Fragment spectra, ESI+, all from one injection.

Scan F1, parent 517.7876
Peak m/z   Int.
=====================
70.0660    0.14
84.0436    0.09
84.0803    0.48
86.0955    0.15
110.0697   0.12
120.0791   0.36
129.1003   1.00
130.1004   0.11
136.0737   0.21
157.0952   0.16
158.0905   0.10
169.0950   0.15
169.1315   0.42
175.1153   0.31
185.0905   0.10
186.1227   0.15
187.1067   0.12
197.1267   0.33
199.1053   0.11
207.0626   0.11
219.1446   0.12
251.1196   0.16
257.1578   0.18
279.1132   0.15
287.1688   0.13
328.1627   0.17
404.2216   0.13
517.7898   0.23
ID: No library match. Formula: undetermined. Low-mass fragments fit 86.0955 C5H12N+, 84.0803 C5H10N+, 70.0660 C4H8N+. RT 182 s.

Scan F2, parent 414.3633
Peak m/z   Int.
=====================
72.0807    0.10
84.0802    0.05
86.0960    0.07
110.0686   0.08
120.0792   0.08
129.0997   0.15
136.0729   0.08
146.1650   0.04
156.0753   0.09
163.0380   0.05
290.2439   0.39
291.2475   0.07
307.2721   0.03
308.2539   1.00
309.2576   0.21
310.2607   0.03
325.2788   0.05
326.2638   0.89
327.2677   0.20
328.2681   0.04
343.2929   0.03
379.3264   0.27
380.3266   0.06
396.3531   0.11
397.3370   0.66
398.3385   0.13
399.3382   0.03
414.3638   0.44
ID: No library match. Formula: undetermined. Losses from the precursor: NH3 to 397.3370, H2O to 396.3531, H2O + NH3 to 379.3264. Low-mass fragments fit 86.0960 C5H12N+, 72.0807 C4H10N+. RT 191 s.

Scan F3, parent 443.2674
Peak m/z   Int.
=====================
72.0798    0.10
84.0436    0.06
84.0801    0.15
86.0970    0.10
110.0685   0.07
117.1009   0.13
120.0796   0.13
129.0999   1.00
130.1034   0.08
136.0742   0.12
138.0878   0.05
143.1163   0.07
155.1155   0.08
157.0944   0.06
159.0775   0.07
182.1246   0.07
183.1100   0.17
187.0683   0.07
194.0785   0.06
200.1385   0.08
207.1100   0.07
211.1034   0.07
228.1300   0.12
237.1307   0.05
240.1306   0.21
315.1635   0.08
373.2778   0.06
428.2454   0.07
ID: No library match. Formula: undetermined. Low-mass fragments fit 117.1009 C5H13N2O+, 86.0970 C5H12N+, 84.0801 C5H10N+, 72.0798 C4H10N+. RT 193 s.

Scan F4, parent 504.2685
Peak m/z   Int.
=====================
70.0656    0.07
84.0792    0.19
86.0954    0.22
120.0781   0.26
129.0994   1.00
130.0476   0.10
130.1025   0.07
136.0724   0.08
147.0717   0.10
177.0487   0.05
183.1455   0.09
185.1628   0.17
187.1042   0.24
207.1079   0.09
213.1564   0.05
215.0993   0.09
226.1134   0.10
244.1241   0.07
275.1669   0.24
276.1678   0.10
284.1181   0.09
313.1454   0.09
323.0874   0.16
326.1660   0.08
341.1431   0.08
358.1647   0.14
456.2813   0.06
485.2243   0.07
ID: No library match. Formula: undetermined. Low-mass fragments fit 86.0954 C5H12N+, 70.0656 C4H8N+. RT 199 s.

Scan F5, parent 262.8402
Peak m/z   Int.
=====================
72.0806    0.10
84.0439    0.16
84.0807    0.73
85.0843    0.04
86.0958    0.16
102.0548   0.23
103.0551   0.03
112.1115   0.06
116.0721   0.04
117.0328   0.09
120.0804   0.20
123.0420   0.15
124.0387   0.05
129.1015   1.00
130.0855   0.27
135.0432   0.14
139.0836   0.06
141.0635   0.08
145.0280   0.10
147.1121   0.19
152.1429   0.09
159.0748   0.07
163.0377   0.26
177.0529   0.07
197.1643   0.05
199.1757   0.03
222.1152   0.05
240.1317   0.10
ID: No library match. Formula: undetermined. RT 147 s.

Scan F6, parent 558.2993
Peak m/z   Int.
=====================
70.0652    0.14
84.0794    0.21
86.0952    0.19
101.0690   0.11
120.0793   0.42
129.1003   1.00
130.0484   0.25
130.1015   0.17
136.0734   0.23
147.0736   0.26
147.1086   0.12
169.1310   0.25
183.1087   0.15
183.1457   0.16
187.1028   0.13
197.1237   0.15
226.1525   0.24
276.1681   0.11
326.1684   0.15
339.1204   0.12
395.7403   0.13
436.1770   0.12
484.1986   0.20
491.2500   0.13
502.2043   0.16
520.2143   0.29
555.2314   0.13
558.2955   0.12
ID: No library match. Formula: undetermined. Low-mass fragments fit 86.0952 C5H12N+, 84.0794 C5H10N+, 70.0652 C4H8N+. RT 194 s.

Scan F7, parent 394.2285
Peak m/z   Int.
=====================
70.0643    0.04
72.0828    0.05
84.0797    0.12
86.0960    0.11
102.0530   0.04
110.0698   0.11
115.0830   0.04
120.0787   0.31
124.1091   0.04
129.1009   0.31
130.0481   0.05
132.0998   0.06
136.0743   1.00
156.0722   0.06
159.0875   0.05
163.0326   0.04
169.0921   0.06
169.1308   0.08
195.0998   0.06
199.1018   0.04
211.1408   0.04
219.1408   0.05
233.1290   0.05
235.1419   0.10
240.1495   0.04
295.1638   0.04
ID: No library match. Formula: undetermined. Low-mass fragments fit 86.0960 C5H12N+, 84.0797 C5H10N+. RT 184 s.

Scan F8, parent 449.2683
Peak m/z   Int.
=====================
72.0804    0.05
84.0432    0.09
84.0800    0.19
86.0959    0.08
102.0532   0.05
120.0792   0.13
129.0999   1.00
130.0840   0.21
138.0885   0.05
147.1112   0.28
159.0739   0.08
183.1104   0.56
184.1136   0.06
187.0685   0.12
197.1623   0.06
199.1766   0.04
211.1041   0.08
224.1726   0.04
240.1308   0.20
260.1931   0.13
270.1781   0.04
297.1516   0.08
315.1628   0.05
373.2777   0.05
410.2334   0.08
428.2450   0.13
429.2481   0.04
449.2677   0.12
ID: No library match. Formula: undetermined. Low-mass fragments fit 86.0959 C5H12N+, 84.0800 C5H10N+, 72.0804 C4H10N+. RT 183 s.

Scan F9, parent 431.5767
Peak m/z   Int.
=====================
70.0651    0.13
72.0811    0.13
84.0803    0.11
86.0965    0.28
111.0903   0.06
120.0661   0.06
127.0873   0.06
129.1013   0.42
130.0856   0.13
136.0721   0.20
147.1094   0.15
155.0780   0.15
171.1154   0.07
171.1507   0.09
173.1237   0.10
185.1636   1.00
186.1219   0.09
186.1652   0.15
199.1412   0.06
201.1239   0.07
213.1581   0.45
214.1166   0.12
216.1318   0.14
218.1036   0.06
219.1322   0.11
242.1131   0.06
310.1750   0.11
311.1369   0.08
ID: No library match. Formula: undetermined. Low-mass fragments fit 127.0873 C6H11N2O+, 86.0965 C5H12N+, 84.0803 C5H10N+, 72.0811 C4H10N+, 70.0651 C4H8N+. RT 156 s.

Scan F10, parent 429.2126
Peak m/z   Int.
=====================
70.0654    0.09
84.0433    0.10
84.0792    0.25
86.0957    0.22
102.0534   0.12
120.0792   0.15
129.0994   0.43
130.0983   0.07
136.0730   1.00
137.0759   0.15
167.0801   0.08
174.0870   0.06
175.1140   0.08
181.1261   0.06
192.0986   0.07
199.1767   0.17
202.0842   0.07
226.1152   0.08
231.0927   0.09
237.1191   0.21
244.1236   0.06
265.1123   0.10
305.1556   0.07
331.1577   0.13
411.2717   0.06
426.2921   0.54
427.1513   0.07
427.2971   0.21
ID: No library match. Formula: undetermined. Low-mass fragments fit 86.0957 C5H12N+, 70.0654 C4H8N+. RT 198 s.

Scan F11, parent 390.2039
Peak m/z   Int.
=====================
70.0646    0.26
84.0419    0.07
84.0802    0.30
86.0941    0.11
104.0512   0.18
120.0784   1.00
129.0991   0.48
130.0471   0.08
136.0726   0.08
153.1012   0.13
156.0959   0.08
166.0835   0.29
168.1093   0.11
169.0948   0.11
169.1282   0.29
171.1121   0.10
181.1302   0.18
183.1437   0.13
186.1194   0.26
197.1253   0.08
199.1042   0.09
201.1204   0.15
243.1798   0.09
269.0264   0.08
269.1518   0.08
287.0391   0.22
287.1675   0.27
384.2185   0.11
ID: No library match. Formula: undetermined. Low-mass fragments fit 84.0802 C5H10N+, 70.0646 C4H8N+. RT 197 s.

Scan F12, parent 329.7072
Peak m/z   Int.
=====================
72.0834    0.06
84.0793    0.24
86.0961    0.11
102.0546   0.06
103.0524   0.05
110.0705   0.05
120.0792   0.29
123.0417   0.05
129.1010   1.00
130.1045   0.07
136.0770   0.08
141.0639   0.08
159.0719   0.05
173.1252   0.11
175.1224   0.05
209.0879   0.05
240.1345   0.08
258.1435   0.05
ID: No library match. Formula: undetermined. Low-mass fragments fit 102.0546 C4H8NO2+, 86.0961 C5H12N+. RT 179 s.

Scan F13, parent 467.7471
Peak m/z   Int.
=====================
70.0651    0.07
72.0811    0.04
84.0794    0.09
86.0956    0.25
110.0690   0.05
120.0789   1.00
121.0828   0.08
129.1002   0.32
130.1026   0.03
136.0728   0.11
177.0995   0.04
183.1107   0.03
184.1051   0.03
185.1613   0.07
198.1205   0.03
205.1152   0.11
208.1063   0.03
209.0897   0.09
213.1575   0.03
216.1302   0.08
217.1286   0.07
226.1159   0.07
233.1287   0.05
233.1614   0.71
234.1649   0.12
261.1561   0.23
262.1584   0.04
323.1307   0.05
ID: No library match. Formula: undetermined. Low-mass fragments fit 86.0956 C5H12N+, 84.0794 C5H10N+, 70.0651 C4H8N+. RT 185 s.

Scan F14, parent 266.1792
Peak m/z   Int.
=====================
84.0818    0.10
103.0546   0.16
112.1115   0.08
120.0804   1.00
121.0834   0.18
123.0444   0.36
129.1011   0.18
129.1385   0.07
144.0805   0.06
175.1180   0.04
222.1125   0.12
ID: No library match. Formula: undetermined. RT 93 s.

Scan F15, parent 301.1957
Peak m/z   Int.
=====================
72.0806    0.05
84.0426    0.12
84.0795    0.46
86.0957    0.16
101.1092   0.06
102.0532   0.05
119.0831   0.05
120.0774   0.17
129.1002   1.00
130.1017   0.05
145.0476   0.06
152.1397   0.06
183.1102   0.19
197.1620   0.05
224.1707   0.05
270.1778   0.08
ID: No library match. Formula: undetermined. Low-mass fragments fit 86.0957 C5H12N+, 84.0795 C5H10N+. RT 192 s.

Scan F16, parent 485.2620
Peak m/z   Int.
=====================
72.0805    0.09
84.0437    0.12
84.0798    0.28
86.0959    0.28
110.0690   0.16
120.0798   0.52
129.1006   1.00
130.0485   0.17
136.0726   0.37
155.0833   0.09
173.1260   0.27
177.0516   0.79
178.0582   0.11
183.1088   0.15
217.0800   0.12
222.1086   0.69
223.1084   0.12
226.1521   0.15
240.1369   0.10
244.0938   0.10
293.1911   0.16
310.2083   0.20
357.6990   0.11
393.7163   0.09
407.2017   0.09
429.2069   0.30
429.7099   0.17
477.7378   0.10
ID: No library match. Formula: undetermined. Low-mass fragments fit 86.0959 C5H12N+, 84.0798 C5H10N+, 72.0805 C4H10N+. RT 189 s.

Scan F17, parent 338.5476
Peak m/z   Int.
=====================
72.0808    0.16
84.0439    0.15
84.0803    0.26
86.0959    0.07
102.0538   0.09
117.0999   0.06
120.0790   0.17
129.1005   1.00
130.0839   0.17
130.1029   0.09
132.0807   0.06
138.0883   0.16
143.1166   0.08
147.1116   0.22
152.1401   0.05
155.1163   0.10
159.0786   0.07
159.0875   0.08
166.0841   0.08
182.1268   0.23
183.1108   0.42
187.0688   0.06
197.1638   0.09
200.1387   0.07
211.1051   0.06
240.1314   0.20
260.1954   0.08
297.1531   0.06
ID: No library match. Formula: undetermined. Low-mass fragments fit 132.0807 C9H10N+, 102.0538 C4H8NO2+, 86.0959 C5H12N+, 84.0803 C5H10N+, 84.0439 C4H6NO+, 72.0808 C4H10N+. RT 170 s.

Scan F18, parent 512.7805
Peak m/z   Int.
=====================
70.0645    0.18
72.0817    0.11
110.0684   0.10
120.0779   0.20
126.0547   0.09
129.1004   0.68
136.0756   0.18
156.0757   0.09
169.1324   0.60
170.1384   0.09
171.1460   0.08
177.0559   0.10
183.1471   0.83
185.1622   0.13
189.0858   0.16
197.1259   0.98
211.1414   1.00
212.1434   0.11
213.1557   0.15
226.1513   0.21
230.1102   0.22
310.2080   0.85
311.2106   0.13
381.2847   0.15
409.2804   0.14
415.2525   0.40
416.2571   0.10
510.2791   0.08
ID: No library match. Formula: undetermined. Low-mass fragments fit 72.0817 C4H10N+, 70.0645 C4H8N+. RT 177 s.

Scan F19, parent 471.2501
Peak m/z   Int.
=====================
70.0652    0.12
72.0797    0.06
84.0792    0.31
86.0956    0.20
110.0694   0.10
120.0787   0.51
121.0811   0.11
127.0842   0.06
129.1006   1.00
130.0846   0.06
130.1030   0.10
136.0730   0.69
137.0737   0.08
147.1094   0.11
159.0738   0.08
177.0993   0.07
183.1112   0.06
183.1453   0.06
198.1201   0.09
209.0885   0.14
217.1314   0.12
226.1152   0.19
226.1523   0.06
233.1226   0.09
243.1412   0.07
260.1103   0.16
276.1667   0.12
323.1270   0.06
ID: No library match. Formula: undetermined. Low-mass fragments fit 86.0956 C5H12N+, 72.0797 C4H10N+, 70.0652 C4H8N+. RT 188 s.

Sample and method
Organism: Solanum tuberosum
Acquired on: maXis
Preparation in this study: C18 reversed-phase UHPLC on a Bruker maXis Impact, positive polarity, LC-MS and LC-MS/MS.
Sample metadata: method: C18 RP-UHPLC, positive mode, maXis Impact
Title: Food potato 2018
Accession: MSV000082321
